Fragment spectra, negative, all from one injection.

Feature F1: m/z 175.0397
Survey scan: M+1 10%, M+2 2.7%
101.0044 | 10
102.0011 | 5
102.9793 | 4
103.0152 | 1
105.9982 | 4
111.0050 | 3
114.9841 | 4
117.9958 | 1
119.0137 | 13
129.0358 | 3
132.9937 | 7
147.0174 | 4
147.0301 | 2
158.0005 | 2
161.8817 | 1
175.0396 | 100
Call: Ion formula probably C10H7O3-. A better scan would help confirm this. tR 155 s. CE 12.

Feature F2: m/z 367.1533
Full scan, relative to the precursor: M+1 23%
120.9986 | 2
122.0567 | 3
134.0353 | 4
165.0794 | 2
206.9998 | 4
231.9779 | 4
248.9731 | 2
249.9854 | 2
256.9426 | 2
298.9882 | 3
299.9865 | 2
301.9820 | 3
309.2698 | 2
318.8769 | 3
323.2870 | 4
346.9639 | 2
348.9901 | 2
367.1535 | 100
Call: No annotation. tR 158 s. CE 27.

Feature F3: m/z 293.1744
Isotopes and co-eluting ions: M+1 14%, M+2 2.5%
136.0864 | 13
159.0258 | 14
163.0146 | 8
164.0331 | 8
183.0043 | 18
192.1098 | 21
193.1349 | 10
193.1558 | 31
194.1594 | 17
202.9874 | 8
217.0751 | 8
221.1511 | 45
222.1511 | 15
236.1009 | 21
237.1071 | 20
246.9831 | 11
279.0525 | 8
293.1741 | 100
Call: Ion formula probably C17H25O4-. Much of the strong signal is not assigned to this ion. tR 95 s. CE 21.

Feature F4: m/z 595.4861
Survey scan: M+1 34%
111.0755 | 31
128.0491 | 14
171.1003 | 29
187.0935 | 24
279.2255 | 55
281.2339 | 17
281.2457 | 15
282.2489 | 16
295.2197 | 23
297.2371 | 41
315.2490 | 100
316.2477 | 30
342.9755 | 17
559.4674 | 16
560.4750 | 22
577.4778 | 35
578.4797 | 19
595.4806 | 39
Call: By mass alone: 128.0491 C9H6N-. tR 117 s. CE 45.

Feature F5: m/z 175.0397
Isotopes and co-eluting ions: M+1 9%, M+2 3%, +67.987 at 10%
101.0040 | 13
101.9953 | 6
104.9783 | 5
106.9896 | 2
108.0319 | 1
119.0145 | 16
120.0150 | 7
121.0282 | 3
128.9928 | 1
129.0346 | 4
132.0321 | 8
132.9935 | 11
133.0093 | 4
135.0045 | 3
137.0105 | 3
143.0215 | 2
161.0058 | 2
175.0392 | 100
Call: Ion formula probably C10H7O3-. A better scan would help confirm this. tR 141 s. CE 12.

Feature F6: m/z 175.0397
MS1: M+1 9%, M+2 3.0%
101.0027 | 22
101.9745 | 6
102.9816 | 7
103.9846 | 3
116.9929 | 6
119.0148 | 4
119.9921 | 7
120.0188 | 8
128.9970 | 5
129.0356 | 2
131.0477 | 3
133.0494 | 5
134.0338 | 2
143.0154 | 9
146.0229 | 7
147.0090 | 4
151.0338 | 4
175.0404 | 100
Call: Neutral losses: C2H4 to 147.0090, CH2O2 to 129.0356, C2H6O to 128.9970. tR 92 s. CE 12.

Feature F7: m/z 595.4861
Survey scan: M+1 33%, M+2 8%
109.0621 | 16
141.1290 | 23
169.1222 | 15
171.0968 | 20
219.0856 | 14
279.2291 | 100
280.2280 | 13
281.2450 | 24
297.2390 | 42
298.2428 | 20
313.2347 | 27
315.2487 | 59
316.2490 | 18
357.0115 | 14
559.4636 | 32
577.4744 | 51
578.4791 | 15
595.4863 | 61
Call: Neutral losses: H2O to 577.4744, 2 H2O to 559.4636. By mass alone: 169.1222 C10H17O2-. tR 126 s. CE 45.

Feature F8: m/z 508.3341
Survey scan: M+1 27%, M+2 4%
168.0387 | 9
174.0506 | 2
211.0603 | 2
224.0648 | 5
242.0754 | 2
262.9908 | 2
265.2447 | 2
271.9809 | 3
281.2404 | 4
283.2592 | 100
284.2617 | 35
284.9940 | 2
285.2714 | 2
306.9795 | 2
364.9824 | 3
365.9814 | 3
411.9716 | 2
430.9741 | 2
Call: Ion formula probably C25H51NO7P-. A better scan would help confirm this. tR 136 s. CE 38.2.

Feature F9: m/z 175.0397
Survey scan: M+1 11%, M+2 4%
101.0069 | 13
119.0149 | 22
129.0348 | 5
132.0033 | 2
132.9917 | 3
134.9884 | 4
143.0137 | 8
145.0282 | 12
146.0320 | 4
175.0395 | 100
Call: Likely calcium adduct ion: CaC5H10N3Na-. Confidence 0.59. tR 64 s. CE 12.

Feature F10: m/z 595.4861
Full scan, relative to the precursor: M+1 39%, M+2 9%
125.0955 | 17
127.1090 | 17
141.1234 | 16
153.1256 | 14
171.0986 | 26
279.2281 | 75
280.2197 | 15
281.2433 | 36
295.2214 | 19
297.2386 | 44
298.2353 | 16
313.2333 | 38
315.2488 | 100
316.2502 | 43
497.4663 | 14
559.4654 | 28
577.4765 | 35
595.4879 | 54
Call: Neutral losses: H2O to 577.4765, 2 H2O to 559.4654. tR 158 s. CE 45.

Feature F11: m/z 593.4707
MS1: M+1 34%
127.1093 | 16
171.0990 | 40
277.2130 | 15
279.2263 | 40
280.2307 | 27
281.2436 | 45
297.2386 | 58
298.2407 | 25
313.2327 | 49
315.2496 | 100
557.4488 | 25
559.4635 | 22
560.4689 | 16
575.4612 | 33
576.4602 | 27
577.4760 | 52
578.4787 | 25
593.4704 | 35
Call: Neutral losses: H2O to 575.4612, 2 H2O to 557.4488. tR 121 s. CE 45.

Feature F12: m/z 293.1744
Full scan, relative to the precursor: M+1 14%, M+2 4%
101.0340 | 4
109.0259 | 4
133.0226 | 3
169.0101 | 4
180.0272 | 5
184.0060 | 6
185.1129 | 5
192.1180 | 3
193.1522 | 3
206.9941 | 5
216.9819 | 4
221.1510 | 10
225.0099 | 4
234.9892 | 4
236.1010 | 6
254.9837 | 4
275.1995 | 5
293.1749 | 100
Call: Ion formula probably C17H25O4-. tR 85 s. CE 21.

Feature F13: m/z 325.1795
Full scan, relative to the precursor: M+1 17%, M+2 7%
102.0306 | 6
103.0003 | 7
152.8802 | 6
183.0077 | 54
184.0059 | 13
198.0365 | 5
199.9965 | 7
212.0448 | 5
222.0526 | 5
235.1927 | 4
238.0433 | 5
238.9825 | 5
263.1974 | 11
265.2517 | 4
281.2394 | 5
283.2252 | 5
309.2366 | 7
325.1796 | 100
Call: Candidate ion formulas, none certain: C21H25O3- (score 0.15, explains 23%). tR 118 s. CE 24.

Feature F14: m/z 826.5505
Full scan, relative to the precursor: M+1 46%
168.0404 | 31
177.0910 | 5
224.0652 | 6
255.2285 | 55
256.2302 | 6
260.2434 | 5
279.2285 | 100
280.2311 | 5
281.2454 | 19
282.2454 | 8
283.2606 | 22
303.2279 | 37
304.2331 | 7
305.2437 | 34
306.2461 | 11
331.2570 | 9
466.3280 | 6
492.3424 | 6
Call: Composition C45H81NO10P-; not identified further. Much of the strong signal is not assigned to this ion. tR 141 s. CE 64.

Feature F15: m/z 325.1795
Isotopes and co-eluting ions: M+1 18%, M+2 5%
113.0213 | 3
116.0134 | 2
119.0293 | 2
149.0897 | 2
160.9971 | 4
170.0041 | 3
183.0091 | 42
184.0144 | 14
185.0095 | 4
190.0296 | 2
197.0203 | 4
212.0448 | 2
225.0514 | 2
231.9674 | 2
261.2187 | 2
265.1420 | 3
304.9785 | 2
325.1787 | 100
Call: Likely iron adduct ion: FeC12H33N2O4-. Confidence 0.54. tR 65 s. CE 24.

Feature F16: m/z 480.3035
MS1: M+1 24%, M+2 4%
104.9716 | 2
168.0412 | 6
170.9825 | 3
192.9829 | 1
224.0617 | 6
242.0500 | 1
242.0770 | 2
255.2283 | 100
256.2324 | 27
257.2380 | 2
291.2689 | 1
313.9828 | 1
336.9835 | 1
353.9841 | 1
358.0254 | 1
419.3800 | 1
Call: Ion formula probably C23H47NO7P-. Much of the strong signal is not assigned to this ion. tR 152 s. CE 36.

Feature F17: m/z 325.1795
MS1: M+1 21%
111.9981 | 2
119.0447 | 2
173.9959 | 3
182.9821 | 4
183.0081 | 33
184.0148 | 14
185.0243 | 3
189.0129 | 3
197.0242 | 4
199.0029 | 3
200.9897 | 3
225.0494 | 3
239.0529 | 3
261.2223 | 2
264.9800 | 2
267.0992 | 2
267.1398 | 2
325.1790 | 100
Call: Candidate ion formulas, none certain: C21H25O3- (score 0.55, explains 29%). The first would be C21H26O3 as [M-H]-. tR 52 s. CE 24.

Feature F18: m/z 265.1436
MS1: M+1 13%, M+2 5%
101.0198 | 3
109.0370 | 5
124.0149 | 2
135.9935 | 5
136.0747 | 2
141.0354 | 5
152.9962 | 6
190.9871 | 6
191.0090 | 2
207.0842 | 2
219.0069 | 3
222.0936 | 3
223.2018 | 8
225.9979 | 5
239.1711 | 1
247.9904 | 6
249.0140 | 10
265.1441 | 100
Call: Ion formula probably C15H21O4-. A better scan would help confirm this. tR 99 s. CE 19.

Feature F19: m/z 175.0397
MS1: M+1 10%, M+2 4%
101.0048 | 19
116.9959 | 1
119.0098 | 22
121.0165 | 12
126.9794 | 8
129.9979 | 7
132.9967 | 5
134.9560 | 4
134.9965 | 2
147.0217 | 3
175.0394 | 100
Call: Likely calcium adduct ion: CaC4H11N2O3-. A better scan would help confirm this. Confidence 0.80. tR 41 s. CE 12.

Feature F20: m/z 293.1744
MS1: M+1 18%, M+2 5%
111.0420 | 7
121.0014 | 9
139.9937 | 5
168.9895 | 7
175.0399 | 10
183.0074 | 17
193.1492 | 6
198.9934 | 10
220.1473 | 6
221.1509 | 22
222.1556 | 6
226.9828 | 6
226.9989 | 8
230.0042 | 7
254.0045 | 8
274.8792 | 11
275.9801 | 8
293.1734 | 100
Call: Ion formula probably C17H25O4-. tR 42 s. CE 21.

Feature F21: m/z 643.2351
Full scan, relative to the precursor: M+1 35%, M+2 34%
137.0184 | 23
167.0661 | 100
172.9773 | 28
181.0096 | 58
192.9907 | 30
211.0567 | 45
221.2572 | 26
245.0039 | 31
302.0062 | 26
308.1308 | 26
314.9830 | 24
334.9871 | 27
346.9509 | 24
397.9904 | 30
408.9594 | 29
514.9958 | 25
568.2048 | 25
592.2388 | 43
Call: [M+Cl]- of C33H40N2O9; best candidate, uncertain: Reserpine, COC(=O)C1C2CC3c4[nH]c5cc(OC)ccc5c4CCN3CC2CC(OC(=O)c2cc(OC)c(OC)c(OC)c2)C1OC. A better scan would help confirm this. Confidence 0.51. tR 61 s. CE 49.
Assigned peaks: 568.2048 C31H35ClNO7- (loss of C2H5NO2); 181.0096 C3H5N2O7-; 167.0661 C4H11N2O5-; 137.0184 C2H5N2O5-
Possible structures for C33H40N2O9 [M+Cl]- (probability): Reserpine, COC(=O)C1C2CC3c4[nH]c5cc(OC)ccc5c4CCN3CC2CC(OC(=O)c2cc(OC)c(OC)c(OC)c2)C1OC, p=51%; Methoserpidine, COC(=O)C1C2CC3c4[nH]c5ccc(OC)cc5c4CCN3CC2CC(OC(=O)c2cc(OC)c(OC)c(OC)c2)C1OC, p=14%; other, p=35%

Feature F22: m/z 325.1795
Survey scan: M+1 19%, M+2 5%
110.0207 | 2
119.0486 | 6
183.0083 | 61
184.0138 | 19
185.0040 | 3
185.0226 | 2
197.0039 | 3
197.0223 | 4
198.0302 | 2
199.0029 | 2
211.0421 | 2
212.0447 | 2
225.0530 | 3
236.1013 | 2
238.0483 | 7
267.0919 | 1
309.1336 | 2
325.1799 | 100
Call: Ion formula probably C21H25O3-. A better scan would help confirm this. Confidence 0.77. tR 99 s. CE 24.
Assigned peaks: 325.1799 C21H25O3- (precursor); 225.0530 C14H9O3-; 119.0486 C8H7O-

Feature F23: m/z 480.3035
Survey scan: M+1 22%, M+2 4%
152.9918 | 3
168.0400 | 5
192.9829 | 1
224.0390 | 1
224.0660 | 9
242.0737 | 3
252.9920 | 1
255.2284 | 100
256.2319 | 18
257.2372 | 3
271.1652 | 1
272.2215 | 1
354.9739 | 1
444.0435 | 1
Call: Ion formula probably C23H47NO7P-. Much of the strong signal is not assigned to this ion. tR 162 s. CE 36.

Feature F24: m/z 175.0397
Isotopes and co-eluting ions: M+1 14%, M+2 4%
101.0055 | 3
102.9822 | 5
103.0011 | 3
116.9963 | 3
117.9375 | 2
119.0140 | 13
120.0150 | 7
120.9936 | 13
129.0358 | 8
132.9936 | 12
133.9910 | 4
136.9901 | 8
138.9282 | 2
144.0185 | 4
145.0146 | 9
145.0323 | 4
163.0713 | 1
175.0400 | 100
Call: Ion formula probably C10H7O3-. A better scan would help confirm this. tR 131 s. CE 12.

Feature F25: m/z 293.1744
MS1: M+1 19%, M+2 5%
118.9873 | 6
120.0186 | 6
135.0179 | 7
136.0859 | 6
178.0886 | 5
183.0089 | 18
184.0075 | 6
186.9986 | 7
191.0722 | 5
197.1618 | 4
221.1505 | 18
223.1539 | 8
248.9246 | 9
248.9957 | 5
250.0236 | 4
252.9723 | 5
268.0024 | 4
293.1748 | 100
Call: Ion formula probably C17H25O4-. tR 53 s. CE 21.

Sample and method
Species: Homo sapiens
MS platform: Agilent 6550 QTOF
Clinical group: unexplained infertility
Method: HILIC negative mode
Material: follicular fluid
Sample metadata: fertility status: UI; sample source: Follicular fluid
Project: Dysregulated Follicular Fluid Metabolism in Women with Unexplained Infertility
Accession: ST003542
